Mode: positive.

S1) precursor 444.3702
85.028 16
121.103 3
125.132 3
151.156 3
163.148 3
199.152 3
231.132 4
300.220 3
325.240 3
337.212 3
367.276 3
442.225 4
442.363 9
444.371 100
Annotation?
Tentative composition C25H50NO5+. Retention 399 s.

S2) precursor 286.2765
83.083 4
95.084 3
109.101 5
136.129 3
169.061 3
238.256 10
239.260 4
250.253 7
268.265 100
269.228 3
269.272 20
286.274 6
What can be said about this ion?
[M+H]+ of C17H35NO2; a weak lead is 1-aminoheptadec-3-ene-1,2-diol, CCCCCCCCCCCCCC=CC(O)C(N)O or something close to it. Estimated probability 0.51. Retention 393 s.
Peak assignments: m/z 109.101 C8H13+; m/z 238.256 C16H32N+ (loss of CH4O2); m/z 250.253 C17H32N+ (loss of 2 H2O); m/z 268.265 C17H34NO+ (loss of H2O); m/z 286.274 C17H36NO2+ precursor

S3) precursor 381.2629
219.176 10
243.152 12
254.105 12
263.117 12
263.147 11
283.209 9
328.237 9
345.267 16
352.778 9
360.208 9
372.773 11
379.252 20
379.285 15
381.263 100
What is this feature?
Tentative composition C22H37O5+. A better scan would help confirm this. Retention 385 s.

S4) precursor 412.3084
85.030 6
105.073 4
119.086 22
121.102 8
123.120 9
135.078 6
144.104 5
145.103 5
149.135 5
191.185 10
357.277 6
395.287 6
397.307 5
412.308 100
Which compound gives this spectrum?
Tentative composition C23H42NO5+. Retention 389 s.

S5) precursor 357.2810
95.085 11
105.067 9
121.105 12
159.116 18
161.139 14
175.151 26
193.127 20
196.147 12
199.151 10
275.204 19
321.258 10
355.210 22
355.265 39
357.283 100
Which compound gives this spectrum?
Ion formula C24H37O2+; adduct and structure open. A better scan would help confirm this. Retention 390 s.

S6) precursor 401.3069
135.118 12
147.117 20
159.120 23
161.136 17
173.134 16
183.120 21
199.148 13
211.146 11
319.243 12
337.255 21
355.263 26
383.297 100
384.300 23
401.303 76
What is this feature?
[M+H-2H2O]+ of C26H44O5; a weak lead is CCOC(=O)CCC(C)C1CCC2C3C(O)C(O)C4CC(O)CCC4(C)C3CCC12C or something close to it. Class: Steroids and steroid derivatives. Estimated probability 0.51. Retention 396 s.
Ranked candidates for C26H44O5 [M+H-2H2O]+: CCOC(=O)CCC(C)C1CCC2C3C(O)C(O)C4CC(O)CCC4(C)C3CCC12C 0.40; none of these 0.60
Peak assignments: m/z 135.118 C10H15+; m/z 147.117 C11H15+; m/z 173.134 C13H17+; m/z 199.148 C15H19+; m/z 319.243 C24H31+ (loss of C2H10O3); m/z 337.255 C24H33O+ (loss of C2H8O2); m/z 355.263 C24H35O2+ (loss of C2H6O); m/z 383.297 C26H39O2+ (loss of H2O); m/z 401.303 C26H41O3+ precursor

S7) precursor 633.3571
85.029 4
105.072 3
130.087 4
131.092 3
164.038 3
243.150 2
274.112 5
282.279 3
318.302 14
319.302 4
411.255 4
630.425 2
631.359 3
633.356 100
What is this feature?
Small ions: 105.072 C8H9+, 85.029 C4H5O2+. Retention 404 s.

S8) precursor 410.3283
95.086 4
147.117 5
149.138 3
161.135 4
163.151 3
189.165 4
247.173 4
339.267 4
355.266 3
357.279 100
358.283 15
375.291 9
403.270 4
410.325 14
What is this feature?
Likely ChenoDeoxyCholic acid, CC(CCC(=O)O)C1CCC2C3C(O)CC4CC(O)CCC4(C)C3CCC12C or a close isomer (C24H40O4, [M+NH4]+). Class: Steroids and steroid derivatives. Estimated probability 0.84. Retention 410 s.
Ranked candidates for C24H40O4 [M+NH4]+: Deoxycholic acid, CC(CCC(=O)O)C1CCC2C3CCC4CC(O)CCC4(C)C3CC(O)C12C 0.30; ChenoDeoxyCholic acid, CC(CCC(=O)O)C1CCC2C3C(O)CC4CC(O)CCC4(C)C3CCC12C 0.09; Hyodeoxycholic acid, CC(CCC(=O)O)C1CCC2C3CC(O)C4CC(O)CCC4(C)C3CCC12C 0.09; CC(CCC(=O)O)C1CCC2C3CCC4CC(O)CCC4(C)C3C(O)CC12C 0.05; none of these 0.47
Peak assignments: m/z 147.117 C11H15+; m/z 357.279 C24H37O2+ (loss of 2 H2O + NH3); m/z 375.291 C24H39O3+ (loss of H2O + NH3); m/z 410.325 C24H44NO4+ precursor

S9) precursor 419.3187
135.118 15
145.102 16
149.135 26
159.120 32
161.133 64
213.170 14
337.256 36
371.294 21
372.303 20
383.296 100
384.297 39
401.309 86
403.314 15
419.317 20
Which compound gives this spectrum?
C26H43O4+; most likely C26H42O4 as [M+H]+. No structure assigned. Class: Steroids and steroid derivatives. Estimated probability 0.86. Retention 400 s.
Peak assignments: m/z 135.118 C10H15+; m/z 145.102 C11H13+; m/z 161.133 C12H17+; m/z 337.256 C24H33O+ (loss of C2H10O3); m/z 371.294 C25H39O2+ (loss of CH4O2); m/z 383.296 C26H39O2+ (loss of 2 H2O); m/z 401.309 C26H41O3+ (loss of H2O); m/z 419.317 C26H43O4+ precursor

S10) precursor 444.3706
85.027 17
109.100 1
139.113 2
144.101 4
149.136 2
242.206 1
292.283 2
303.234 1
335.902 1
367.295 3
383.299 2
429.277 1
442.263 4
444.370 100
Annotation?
Ion formula C25H50NO5+; adduct and structure open. Retention 397 s.

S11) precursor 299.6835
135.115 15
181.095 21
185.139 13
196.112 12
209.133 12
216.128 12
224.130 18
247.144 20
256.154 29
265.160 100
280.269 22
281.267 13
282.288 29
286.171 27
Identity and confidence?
No annotation. Retention 399 s.

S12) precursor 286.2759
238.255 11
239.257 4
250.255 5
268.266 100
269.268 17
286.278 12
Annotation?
C17H36NO2+; most likely C17H35NO2 as [M+H]+. No structure assigned. A better scan would help confirm this. Estimated probability 0.77. Retention 394 s.
Peak assignments: m/z 238.255 C16H32N+ (loss of CH4O2); m/z 250.255 C17H32N+ (loss of 2 H2O); m/z 268.266 C17H34NO+ (loss of H2O); m/z 286.278 C17H36NO2+ precursor

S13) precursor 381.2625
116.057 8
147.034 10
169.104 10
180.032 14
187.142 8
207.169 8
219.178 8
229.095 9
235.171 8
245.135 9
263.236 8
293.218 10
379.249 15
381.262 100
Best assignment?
Tentative composition C22H37O5+. A better scan would help confirm this. Retention 387 s.

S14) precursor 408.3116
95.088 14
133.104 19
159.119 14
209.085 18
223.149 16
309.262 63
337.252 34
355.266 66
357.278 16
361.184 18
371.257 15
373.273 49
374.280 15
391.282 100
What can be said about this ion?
C24H42NO4+; most likely C24H38O4 as [M+NH4]+. No structure assigned. Retention 386 s.

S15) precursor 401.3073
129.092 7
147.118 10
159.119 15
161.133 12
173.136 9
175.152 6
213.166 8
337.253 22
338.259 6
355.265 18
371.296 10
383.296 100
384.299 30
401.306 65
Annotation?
[M+H-2H2O]+ of C26H44O5; a weak lead is CCOC(=O)CCC(C)C1CCC2C3C(O)C(O)C4CC(O)CCC4(C)C3CCC12C or something close to it. Class: Steroids and steroid derivatives. Estimated probability 0.51. Retention 397 s.
Ranked candidates for C26H44O5 [M+H-2H2O]+: CCOC(=O)CCC(C)C1CCC2C3C(O)C(O)C4CC(O)CCC4(C)C3CCC12C 0.40; none of these 0.60
Peak assignments: m/z 129.092 C7H13O2+; m/z 147.118 C11H15+; m/z 159.119 C12H15+; m/z 161.133 C12H17+; m/z 213.166 C16H21+; m/z 337.253 C24H33O+ (loss of C2H8O2); m/z 355.265 C24H35O2+ (loss of C2H6O); m/z 371.296 C25H39O2+ (loss of CH2O); m/z 383.296 C26H39O2+ (loss of H2O); m/z 401.306 C26H41O3+ precursor

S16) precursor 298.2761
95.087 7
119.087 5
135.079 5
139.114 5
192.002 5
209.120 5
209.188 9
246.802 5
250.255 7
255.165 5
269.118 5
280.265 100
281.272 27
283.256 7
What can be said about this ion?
C18H36NO2+; most likely C18H35NO2 as [M+H]+. No structure assigned. Estimated probability 0.82. Retention 386 s.
Peak assignments: m/z 95.087 C7H11+; m/z 119.087 C9H11+; m/z 250.255 C17H32N+ (loss of CH4O2); m/z 280.265 C18H34NO+ (loss of H2O)

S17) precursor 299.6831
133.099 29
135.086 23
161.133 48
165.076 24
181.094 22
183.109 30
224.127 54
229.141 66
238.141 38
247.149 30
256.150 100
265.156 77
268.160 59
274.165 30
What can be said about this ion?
Unknown. Retention 397 s.

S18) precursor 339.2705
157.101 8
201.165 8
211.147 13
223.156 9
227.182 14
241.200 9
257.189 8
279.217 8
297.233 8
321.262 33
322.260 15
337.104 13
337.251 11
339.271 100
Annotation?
Tentative composition C24H35O+. A better scan would help confirm this. Retention 412 s.

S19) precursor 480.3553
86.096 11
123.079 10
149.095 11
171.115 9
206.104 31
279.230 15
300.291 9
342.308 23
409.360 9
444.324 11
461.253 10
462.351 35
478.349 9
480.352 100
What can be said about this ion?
Tentative composition C24H50NO8+. A better scan would help confirm this. Retention 389 s.

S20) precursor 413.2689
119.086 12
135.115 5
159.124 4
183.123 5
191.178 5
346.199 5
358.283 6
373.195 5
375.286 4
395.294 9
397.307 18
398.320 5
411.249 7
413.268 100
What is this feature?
Tentative composition C24H38NaO4+. A better scan would help confirm this. Retention 387 s.

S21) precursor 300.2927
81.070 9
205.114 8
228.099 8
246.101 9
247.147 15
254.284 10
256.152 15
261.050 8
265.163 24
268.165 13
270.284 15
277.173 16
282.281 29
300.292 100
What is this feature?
Ion formula C18H38NO2+; adduct and structure open. A better scan would help confirm this. Retention 404 s.

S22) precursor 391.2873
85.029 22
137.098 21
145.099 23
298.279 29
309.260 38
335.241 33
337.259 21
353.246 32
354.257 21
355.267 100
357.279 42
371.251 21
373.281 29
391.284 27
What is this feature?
C24H39O4+; most likely C24H38O4 as [M+H]+. No structure assigned. Retention 393 s.

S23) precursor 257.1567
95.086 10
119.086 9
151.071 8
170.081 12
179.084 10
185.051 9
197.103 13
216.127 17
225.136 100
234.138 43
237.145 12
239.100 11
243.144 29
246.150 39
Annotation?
Small ions: 95.086 C7H11+. Retention 412 s.

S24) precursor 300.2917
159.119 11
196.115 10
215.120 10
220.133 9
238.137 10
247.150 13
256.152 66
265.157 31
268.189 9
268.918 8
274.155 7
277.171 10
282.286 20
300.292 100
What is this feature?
Tentative composition C18H38NO2+. Some main peaks are unassigned, so the spectrum may be mixed. Retention 402 s.

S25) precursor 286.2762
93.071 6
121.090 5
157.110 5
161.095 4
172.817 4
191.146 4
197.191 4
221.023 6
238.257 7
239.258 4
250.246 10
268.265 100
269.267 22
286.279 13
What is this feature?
C17H36NO2+; most likely C17H35NO2 as [M+H]+. No structure assigned. Estimated probability 0.90. Retention 397 s.
Peak assignments: m/z 93.071 C7H9+; m/z 197.191 C13H25O+ (loss of C4H11NO); m/z 268.265 C17H34NO+ (loss of H2O)

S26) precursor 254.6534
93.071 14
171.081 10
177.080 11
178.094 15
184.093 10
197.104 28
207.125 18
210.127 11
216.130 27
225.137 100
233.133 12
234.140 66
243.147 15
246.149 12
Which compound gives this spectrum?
Not annotated. Retention 413 s.

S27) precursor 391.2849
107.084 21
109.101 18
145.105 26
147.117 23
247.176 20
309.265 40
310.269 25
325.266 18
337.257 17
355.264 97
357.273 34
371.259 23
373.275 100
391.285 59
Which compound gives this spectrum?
Ion formula C24H39O4+; adduct and structure open. Retention 392 s.

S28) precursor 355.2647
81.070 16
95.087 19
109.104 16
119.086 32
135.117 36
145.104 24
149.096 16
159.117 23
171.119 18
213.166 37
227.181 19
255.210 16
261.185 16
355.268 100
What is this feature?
Candidate ion formulas, none certain: C24H35O2+ (score 0.68, explains 63%). Under C24H35O2+: main product ions: 261.185 C17H25O2+, 227.181 C17H23+, 213.166 C16H21+, 171.119 C13H15+, 159.117 C12H15+, 149.096 C10H13O+, 135.117 C10H15+, 119.086 C9H11+, 95.087 C7H11+, 81.070 C6H9+. Retention 394 s.

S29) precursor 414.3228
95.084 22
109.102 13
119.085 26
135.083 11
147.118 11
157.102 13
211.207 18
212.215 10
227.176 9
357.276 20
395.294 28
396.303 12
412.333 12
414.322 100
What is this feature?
Tentative composition C23H44NO5+. This ion alone may not settle the call. Retention 406 s.

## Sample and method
Sample origin: Mus musculus
MS platform: maXis
Antibiotics: none
Strain: C57Bl/6
Genotype: Rag1 knockout
Material: feces
Time: 11 months
Treatment: high-fat diet
Method: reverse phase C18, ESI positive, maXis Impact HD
Health: NASH, obese, no b or t cells
Extract: ethanol-water (9:1)
Title: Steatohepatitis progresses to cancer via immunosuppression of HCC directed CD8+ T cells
